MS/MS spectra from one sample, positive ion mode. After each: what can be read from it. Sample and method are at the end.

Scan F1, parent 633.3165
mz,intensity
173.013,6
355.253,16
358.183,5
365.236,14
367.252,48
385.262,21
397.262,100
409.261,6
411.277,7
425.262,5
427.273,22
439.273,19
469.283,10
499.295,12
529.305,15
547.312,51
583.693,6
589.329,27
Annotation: Formula candidates: C27H55O12P2+, score 0.15. Precursor loses CO2 to 589.329. RT = 338 s

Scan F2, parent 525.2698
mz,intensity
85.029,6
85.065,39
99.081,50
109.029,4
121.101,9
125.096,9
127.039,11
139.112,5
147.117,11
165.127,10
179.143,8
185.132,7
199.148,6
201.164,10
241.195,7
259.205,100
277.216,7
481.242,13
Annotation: Best ion formula, uncertain: C27H41O10+. This scan alone may not settle the call. Confidence 0.77. RT = 338 s.
Annotated peaks: 481.242: C25H37O9+; 277.216: C18H29O2+; 259.205: C18H27O+; 241.195: C18H25+; 201.164: C15H21+; 199.148: C15H19+; 185.132: C14H17+; 179.143: C12H19O+; 165.127: C11H17O+; 147.117: C11H15+; 139.112: C9H15O+; 127.039: C6H7O3+; 125.096: C8H13O+; 121.101: C9H13+; 109.029: C6H5O2+; 99.081: C6H11O+; 85.065: C5H9O+; 85.029: C4H5O2+

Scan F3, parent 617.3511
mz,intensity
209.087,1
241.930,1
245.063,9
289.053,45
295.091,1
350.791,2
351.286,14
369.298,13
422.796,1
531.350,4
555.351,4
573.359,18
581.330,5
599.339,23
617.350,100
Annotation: Ion C29H54NaO12+, likely [M+Na]+ of C29H54O12; structure open. Confidence 0.88. RT = 338 s.
Annotated peaks: 617.350: C29H54NaO12+ precursor; 599.339: C29H52NaO11+; 573.359: C28H54NaO10+; 555.351: C28H52NaO9+; 531.350: C26H52NaO9+; 369.298: C20H42NaO4+; 351.286: C20H40NaO3+; 289.053: C9H14NaO9+; 245.063: C8H14NaO7+

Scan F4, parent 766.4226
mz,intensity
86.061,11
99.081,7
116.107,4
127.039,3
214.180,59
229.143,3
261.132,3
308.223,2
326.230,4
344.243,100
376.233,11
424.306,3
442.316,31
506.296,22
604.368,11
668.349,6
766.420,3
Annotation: Precursor loses C6H10O5 to 604.368, C12H20O10 to 442.316. Low-mass fragments fit 99.081 C6H11O+, 86.061 C4H8NO+. RT = 339 s

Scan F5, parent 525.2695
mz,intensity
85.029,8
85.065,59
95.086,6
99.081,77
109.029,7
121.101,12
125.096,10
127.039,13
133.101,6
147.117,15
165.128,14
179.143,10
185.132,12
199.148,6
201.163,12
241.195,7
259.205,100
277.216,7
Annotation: Best ion formula, uncertain: C27H41O10+. This scan alone may not settle the call. Confidence 0.77. RT = 339 s.
Annotated peaks: 277.216: C18H29O2+; 259.205: C18H27O+; 241.195: C18H25+; 201.163: C15H21+; 199.148: C15H19+; 185.132: C14H17+; 179.143: C12H19O+; 165.128: C11H17O+; 147.117: C11H15+; 133.101: C10H13+; 127.039: C6H7O3+; 125.096: C8H13O+; 121.101: C9H13+; 109.029: C6H5O2+; 99.081: C6H11O+; 95.086: C7H11+; 85.065: C5H9O+; 85.029: C4H5O2+

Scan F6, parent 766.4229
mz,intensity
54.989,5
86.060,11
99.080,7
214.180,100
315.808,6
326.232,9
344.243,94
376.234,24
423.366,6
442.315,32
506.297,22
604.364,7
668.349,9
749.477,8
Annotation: Precursor loses C12H20O10 to 442.315. Low-mass fragments fit 86.060 C4H8NO+. RT = 340 s

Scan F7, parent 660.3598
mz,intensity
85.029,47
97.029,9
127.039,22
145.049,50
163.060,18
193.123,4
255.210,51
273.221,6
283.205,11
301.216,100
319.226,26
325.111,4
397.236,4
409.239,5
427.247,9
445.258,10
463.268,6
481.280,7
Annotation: [M+NH4]+ of C32H50O13; a weak lead is Steviolbioside, C=C1CC23CCC4C(C)(C(=O)O)CCCC4(C)C2CCC1(OC1OC(CO)C(O)C(O)C1OC1OC(CO)C(O)C(O)C1O)C3 or something close to it. Confidence 0.69. RT = 341 s.
Annotated peaks: 481.280: C26H41O8+; 463.268: C26H39O7+; 319.226: C20H31O3+; 301.216: C20H29O2+; 283.205: C20H27O+; 273.221: C19H29O+; 255.210: C19H27+; 163.060: C6H11O5+; 145.049: C6H9O4+; 127.039: C6H7O3+; 97.029: C5H5O2+; 85.029: C4H5O2+
Candidates for C32H50O13 [M+NH4]+, with the chance of each: Steviolbioside, C=C1CC23CCC4C(C)(C(=O)O)CCCC4(C)C2CCC1(OC1OC(CO)C(O)C(O)C1OC1OC(CO)C(O)C(O)C1O)C3: 0.16; not listed: 0.84

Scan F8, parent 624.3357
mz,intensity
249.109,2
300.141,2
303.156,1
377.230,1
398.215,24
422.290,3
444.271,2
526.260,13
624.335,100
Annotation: Formula candidates: C30H51NNaO11+, score 0.11. RT = 342 s

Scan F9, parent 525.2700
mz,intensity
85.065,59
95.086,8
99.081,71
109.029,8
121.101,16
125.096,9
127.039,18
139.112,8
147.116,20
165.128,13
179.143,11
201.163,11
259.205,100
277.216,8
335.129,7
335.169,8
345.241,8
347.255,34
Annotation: Best ion formula, uncertain: C27H41O10+. This scan alone may not settle the call. Confidence 0.74. RT = 343 s.
Annotated peaks: 345.241: C22H33O3+; 335.169: C15H27O8+; 277.216: C18H29O2+; 259.205: C18H27O+; 201.163: C15H21+; 179.143: C12H19O+; 165.128: C11H17O+; 147.116: C11H15+; 139.112: C9H15O+; 127.039: C6H7O3+; 125.096: C8H13O+; 121.101: C9H13+; 109.029: C6H5O2+; 99.081: C6H11O+; 95.086: C7H11+; 85.065: C5H9O+

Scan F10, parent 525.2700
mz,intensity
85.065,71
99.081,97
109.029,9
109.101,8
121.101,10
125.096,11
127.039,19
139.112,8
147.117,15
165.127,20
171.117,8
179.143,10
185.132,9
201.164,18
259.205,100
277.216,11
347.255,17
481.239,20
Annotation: Best ion formula, uncertain: C27H41O10+. This scan alone may not settle the call. Confidence 0.73. RT = 344 s.
Annotated peaks: 277.216: C18H29O2+; 259.205: C18H27O+; 201.164: C15H21+; 185.132: C14H17+; 179.143: C12H19O+; 171.117: C13H15+; 165.127: C11H17O+; 147.117: C11H15+; 139.112: C9H15O+; 127.039: C6H7O3+; 125.096: C8H13O+; 121.101: C9H13+; 109.101: C8H13+; 109.029: C6H5O2+; 99.081: C6H11O+; 85.065: C5H9O+

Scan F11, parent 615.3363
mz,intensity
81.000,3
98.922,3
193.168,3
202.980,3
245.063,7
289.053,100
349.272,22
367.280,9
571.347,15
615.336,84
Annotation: Ion C29H52NaO12+, likely [M+Na]+ of C29H52O12; structure open. Confidence 0.89. RT = 344 s.
Annotated peaks: 615.336: C29H52NaO12+ precursor; 571.347: C28H52NaO10+; 289.053: C9H14NaO9+; 245.063: C8H14NaO7+

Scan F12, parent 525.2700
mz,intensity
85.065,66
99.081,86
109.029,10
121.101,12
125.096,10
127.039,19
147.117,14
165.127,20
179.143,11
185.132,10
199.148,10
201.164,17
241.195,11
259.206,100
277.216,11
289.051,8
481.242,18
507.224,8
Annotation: Best ion formula, uncertain: C27H41O10+. This scan alone may not settle the call. Confidence 0.68. RT = 345 s.
Annotated peaks: 481.242: C25H37O9+; 277.216: C18H29O2+; 259.206: C18H27O+; 241.195: C18H25+; 201.164: C15H21+; 199.148: C15H19+; 185.132: C14H17+; 179.143: C12H19O+; 165.127: C11H17O+; 147.117: C11H15+; 127.039: C6H7O3+; 125.096: C8H13O+; 121.101: C9H13+; 109.029: C6H5O2+; 99.081: C6H11O+; 85.065: C5H9O+

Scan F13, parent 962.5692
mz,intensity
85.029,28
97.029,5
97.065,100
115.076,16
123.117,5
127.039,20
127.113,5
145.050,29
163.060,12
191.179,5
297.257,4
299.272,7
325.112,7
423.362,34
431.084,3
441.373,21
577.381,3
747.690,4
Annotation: Ion C48H84NO18+, likely [M+NH4]+ of C48H80O18; structure open. Confidence 0.78. RT = 346 s.
Annotated peaks: 441.373: C30H49O2+; 423.362: C30H47O+; 325.112: C12H21O10+; 299.272: C22H35+; 191.179: C14H23+; 163.060: C6H11O5+; 145.050: C6H9O4+; 127.113: C8H15O+; 127.039: C6H7O3+; 123.117: C9H15+; 115.076: C6H11O2+; 97.065: C6H9O+; 97.029: C5H5O2+; 85.029: C4H5O2+
Candidates for C48H80O18 [M+NH4]+, with the chance of each: CC(C)=CCCC(C)(OC1OC(COC2OC(CO)C(O)C(O)C2O)C(O)C(O)C1O)C1CCC2(C)C1C(=O)CC1C3(C)CCC(OC4OC(CO)C(O)C(O)C4O)C(C)(C)C3CCC12C: 0.17; CC(C)=CC(O)C(O)C(C)C1CCC2(C)C3CCC4C(C)(C)C(OC5OC(CO)C(O)C(OC6OC(CO)C(O)C(O)C6O)C5OC5OC(CO)C(O)C(O)C5O)CCC45CC35CCC12C: 0.05; not listed: 0.78

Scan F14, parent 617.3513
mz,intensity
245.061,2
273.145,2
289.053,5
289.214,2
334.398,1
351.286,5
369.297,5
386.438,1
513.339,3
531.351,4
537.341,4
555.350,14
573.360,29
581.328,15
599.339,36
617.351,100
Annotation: Ion C29H54NaO12+, likely [M+Na]+ of C29H54O12; structure open. Confidence 0.82. RT = 346 s.
Annotated peaks: 617.351: C29H54NaO12+ precursor; 599.339: C29H52NaO11+; 573.360: C28H54NaO10+; 555.350: C28H52NaO9+; 537.341: C28H50NaO8+; 531.351: C26H52NaO9+; 513.339: C26H50NaO8+; 369.297: C20H42NaO4+; 351.286: C20H40NaO3+; 289.214: C17H30NaO2+; 289.053: C9H14NaO9+; 245.061: C17H9O2+

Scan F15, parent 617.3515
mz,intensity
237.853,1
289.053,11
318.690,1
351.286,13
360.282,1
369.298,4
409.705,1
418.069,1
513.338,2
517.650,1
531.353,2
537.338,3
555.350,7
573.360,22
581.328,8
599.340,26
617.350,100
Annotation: Ion C29H54NaO12+, likely [M+Na]+ of C29H54O12; structure open. Confidence 0.84. RT = 347 s.
Annotated peaks: 617.350: C29H54NaO12+ precursor; 599.340: C29H52NaO11+; 573.360: C28H54NaO10+; 555.350: C28H52NaO9+; 537.338: C28H50NaO8+; 513.338: C26H50NaO8+; 369.298: C20H42NaO4+; 351.286: C20H40NaO3+; 289.053: C9H14NaO9+

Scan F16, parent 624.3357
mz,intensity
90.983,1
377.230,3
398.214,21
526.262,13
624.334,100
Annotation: Best ion formula, uncertain: C30H51NNaO11+. This ion alone may not settle the call. Confidence 0.56. RT = 347 s.
Annotated peaks: 624.334: C30H51NNaO11+ precursor; 398.214: C18H33NNaO7+; 377.230: C20H34NaO5+

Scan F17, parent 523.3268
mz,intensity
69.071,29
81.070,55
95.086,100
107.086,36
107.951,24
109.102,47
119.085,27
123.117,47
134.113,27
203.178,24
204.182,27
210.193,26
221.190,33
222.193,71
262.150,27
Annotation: Best ion formula, uncertain: C29H47O8+. Confidence 0.81. RT = 348 s.
Annotated peaks: 221.190: C15H25O+; 123.117: C9H15+; 119.085: C9H11+; 109.102: C8H13+; 107.086: C8H11+; 95.086: C7H11+; 81.070: C6H9+; 69.071: C5H9+

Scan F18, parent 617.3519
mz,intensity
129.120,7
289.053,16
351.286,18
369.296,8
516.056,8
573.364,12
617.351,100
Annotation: Ion C29H54NaO12+, likely [M+Na]+ of C29H54O12; structure open. Confidence 0.83. RT = 348 s.
Annotated peaks: 617.351: C29H54NaO12+ precursor; 573.364: C28H54NaO10+; 369.296: C20H42NaO4+; 351.286: C20H40NaO3+; 289.053: C9H14NaO9+

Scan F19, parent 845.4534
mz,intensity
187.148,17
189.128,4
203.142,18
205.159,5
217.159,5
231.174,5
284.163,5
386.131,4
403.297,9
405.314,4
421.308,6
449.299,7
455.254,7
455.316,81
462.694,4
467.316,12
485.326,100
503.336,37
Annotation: [M+H]+ of C42H68O17; a weak lead is CC1(C)CCC2(C(=O)O)C(O)CC3(C)C(=CCC4C5(C)CC(O)C(OC6OC(CO)C(O)C(O)C6OC6OC(CO)C(O)C(O)C6O)C(CO)(CO)C5CCC43C)C2C1 or something close to it. Likely class: Prenol lipids. Confidence 0.52. RT = 349 s.
Annotated peaks: 503.336: C30H47O6+; 485.326: C30H45O5+; 467.316: C30H43O4+; 455.316: C29H43O4+; 421.308: C29H41O2+; 231.174: C16H23O+; 217.159: C15H21O+; 205.159: C14H21O+; 203.142: C14H19O+; 189.128: C13H17O+; 187.148: C14H19+
Candidates for C42H68O17 [M+H]+, with the chance of each: Platycoside K, CC1(C)CCC2(C(=O)O)C(O)CC3(C)C(=CCC4C5(C)CC(O)C(OC6OC(CO)C(O)C(OC7OC(CO)C(O)C(O)C7O)C6O)C(CO)(CO)C5CCC43C)C2C1: 0.24; CC1(C)CCC2(C(=O)O)C(O)CC3(C)C(=CCC4C5(C)CC(O)C(OC6OC(CO)C(O)C(O)C6OC6OC(CO)C(O)C(O)C6O)C(CO)(CO)C5CCC43C)C2C1: 0.07; not listed: 0.69

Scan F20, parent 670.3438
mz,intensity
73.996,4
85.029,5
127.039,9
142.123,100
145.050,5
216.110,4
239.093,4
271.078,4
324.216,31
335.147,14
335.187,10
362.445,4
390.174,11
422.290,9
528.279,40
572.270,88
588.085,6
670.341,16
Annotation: Low-mass fragments fit 127.039 C6H7O3+, 85.029 C4H5O2+. RT = 349 s

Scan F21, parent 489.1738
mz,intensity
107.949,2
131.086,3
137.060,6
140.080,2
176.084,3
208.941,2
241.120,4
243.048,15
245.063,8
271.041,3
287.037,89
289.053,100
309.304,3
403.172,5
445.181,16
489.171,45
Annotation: Ion C23H30NaO10+, likely [M+Na]+ of C23H30O10; structure open. Confidence 0.79. RT = 351 s.
Annotated peaks: 489.171: C23H30NaO10+ precursor; 445.181: C22H30NaO8+; 403.172: C20H28NaO7+; 289.053: C9H14NaO9+; 287.037: C9H12NaO9+; 245.063: C8H14NaO7+; 243.048: C8H12NaO7+; 241.120: C14H18NaO2+; 137.060: C8H9O2+

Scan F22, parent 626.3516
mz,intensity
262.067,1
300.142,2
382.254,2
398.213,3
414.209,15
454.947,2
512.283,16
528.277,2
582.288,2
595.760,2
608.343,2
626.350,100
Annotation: Best ion formula, uncertain: C30H53NNaO11+. Confidence 0.65. RT = 351 s.
Annotated peaks: 626.350: C30H53NNaO11+ precursor; 608.343: C30H51NNaO10+; 582.288: C27H45NNaO11+; 528.277: C24H43NNaO10+; 414.209: C18H33NNaO8+; 398.213: C18H33NNaO7+; 382.254: C19H37NNaO5+; 300.142: C12H23NNaO6+

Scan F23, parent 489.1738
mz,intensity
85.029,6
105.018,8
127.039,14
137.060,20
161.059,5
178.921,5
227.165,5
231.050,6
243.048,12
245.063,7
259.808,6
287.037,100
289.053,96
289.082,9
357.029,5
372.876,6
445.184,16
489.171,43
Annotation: Ion C23H30NaO10+, likely [M+Na]+ of C23H30O10; structure open. Confidence 0.78. RT = 352 s.
Annotated peaks: 489.171: C23H30NaO10+ precursor; 445.184: C22H30NaO8+; 289.053: C9H14NaO9+; 287.037: C9H12NaO9+; 245.063: C8H14NaO7+; 243.048: C8H12NaO7+; 231.050: C9H11O7+; 227.165: C13H23O3+; 161.059: C10H9O2+; 137.060: C8H9O2+; 127.039: C6H7O3+; 105.018: C3H5O4+; 85.029: C4H5O2+

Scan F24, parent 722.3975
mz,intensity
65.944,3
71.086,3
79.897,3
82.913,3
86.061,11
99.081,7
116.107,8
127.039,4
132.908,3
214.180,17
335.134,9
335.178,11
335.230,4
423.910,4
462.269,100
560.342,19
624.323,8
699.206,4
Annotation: Best ion formula, uncertain: C34H60NO15+. Confidence 0.63. RT = 352 s.
Annotated peaks: 624.323: C28H50NO14+; 560.342: C28H50NO10+; 462.269: C22H40NO9+; 335.178: C26H23+; 335.134: C14H23O9+; 214.180: C12H24NO2+; 127.039: C6H7O3+; 116.107: C6H14NO+; 99.081: C6H11O+; 86.061: C4H8NO+

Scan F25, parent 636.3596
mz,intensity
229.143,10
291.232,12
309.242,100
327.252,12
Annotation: Formula candidates: C30H54NO13+, score 0.66. If C30H54NO13+: fragment formulas: 327.252 C19H35O4+, 309.242 C19H33O3+, 291.232 C19H31O2+, 229.143 C12H21O4+. RT = 353 s

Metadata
Organism or sample type: Platycodon grandiflorus
MS platform: Orbitrap Fusion
Material: leaf
Setting: botanical garden, adult live plants
Study: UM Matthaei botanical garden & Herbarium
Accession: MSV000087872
